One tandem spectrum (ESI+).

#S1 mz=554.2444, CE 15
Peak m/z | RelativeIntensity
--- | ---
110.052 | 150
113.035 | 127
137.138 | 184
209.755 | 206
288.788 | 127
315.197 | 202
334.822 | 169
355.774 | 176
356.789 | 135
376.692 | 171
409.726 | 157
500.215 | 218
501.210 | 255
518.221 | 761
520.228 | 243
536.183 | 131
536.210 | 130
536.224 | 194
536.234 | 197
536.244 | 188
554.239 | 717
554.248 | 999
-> Small ions: 113.035 C4H5N2O2+. Formula candidates: C30H34F2N3O5+, score 0.84; C27H35F3N3O6+, score 0.08. If right, neutral C30H33F2N3O5, [M+H]+. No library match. The spectrum may be mixed. It comes off at 16.6 min.

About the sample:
Mass spectrometer: Waters SYNAPT G2-S
